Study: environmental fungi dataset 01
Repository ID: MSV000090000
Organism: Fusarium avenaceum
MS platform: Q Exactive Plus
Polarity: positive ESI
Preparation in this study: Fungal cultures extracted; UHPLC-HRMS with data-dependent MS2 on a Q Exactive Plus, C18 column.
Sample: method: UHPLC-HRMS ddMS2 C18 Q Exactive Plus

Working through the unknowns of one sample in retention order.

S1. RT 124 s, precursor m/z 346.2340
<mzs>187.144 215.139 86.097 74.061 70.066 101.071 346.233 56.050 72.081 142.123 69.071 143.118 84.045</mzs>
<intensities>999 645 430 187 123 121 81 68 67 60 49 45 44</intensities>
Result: No confident formula. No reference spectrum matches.

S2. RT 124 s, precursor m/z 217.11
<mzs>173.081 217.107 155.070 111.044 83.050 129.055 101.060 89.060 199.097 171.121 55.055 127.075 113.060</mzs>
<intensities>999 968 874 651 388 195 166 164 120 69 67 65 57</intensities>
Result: No confident formula. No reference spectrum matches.

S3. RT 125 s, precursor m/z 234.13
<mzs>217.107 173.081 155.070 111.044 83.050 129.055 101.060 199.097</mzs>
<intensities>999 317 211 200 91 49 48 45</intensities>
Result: No confident formula. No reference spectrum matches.

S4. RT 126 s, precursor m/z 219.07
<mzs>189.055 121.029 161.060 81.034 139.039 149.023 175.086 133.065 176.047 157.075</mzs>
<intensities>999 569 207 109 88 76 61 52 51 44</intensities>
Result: No confident formula. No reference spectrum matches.

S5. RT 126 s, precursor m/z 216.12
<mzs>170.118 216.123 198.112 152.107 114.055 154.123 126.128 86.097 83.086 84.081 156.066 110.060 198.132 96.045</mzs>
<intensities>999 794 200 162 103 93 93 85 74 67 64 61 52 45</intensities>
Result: No confident formula. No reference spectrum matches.

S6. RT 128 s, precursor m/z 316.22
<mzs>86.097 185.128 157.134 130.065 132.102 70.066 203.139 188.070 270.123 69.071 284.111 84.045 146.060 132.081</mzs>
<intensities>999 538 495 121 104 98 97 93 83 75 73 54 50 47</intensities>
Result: No confident formula. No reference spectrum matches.

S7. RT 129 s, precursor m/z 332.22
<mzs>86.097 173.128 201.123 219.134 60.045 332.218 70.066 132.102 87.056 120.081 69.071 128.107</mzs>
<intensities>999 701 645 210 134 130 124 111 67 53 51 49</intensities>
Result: No confident formula. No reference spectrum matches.

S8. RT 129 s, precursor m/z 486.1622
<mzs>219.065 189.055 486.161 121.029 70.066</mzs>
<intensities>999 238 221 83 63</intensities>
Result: No confident formula. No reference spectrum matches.

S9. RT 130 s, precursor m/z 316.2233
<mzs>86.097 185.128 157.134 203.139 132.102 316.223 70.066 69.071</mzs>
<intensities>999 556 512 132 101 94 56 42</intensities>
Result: No confident formula. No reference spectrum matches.

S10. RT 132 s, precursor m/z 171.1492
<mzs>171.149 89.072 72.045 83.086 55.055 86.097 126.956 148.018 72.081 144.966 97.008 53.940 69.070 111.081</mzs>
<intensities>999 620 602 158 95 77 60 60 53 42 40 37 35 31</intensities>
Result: No confident formula. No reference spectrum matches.

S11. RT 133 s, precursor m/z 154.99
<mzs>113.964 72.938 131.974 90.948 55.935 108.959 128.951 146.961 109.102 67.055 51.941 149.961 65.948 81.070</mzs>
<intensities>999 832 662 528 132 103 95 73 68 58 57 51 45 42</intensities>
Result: Likely inorganic or metal-containing ion. (p = 0.80)

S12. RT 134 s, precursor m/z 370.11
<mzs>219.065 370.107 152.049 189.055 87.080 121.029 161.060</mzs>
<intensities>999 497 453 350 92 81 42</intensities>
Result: No confident formula. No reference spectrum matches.

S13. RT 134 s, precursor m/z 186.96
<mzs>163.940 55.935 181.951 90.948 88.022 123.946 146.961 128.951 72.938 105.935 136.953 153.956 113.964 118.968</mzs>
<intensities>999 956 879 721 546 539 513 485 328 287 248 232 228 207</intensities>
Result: Likely inorganic or metal-containing ion. (p = 0.80)

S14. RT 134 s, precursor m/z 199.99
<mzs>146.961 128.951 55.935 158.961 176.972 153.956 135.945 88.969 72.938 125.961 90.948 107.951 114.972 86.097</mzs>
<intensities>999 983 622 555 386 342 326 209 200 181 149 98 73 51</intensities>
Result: Likely inorganic or metal-containing ion. (p = 0.80)

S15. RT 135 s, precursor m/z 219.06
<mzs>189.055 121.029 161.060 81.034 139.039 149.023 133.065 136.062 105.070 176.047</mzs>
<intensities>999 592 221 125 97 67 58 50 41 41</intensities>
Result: No confident formula. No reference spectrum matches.

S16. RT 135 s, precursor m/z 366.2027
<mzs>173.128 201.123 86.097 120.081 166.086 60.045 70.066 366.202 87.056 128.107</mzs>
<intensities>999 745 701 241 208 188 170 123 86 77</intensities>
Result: No confident formula. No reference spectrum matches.

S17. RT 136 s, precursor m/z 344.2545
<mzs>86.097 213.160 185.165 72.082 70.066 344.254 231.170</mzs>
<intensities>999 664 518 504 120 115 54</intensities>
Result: No confident formula. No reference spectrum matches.

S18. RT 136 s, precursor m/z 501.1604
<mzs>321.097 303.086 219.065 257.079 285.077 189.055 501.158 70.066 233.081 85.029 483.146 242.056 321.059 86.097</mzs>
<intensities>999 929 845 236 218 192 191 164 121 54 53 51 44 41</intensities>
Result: No confident formula. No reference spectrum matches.

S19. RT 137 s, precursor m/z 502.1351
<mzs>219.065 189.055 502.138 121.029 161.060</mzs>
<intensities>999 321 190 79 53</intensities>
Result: No confident formula. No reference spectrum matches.

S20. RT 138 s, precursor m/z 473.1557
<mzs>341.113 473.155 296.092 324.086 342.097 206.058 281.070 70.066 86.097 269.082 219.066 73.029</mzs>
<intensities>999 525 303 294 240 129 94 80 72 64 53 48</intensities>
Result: No confident formula. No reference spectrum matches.

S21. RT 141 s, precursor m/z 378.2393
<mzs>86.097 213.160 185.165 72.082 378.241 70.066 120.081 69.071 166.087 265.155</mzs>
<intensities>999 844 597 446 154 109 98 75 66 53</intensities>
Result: No confident formula. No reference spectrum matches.

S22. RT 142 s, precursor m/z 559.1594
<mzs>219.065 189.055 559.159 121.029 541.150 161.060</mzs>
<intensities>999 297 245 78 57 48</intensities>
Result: No confident formula. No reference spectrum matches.

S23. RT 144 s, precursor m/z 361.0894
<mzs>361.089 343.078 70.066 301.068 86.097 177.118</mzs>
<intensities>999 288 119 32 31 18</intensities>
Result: No confident formula. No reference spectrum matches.

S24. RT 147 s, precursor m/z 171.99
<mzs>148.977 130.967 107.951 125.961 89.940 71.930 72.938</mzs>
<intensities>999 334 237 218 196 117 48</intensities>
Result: Likely inorganic or metal-containing ion. (p = 0.80)

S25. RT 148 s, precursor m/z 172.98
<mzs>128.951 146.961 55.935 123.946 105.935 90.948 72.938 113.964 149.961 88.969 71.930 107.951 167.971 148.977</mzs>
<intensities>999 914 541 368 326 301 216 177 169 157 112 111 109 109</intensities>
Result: Likely inorganic or metal-containing ion. (p = 0.80)

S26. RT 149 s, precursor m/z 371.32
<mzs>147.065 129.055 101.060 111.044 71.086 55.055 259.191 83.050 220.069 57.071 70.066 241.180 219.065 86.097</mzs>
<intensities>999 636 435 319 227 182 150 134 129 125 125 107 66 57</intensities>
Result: No confident formula. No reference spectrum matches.

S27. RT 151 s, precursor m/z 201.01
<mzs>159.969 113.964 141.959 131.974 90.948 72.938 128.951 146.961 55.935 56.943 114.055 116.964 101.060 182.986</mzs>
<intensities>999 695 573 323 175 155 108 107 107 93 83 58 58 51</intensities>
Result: Likely inorganic or metal-containing ion. (p = 0.80)

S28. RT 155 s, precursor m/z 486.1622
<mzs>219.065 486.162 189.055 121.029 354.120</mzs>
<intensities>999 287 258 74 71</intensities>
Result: No confident formula. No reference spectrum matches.

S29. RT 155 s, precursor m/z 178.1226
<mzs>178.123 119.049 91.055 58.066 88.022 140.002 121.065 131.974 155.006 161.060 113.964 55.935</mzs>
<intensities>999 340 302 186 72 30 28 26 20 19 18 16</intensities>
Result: No confident formula. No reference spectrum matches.
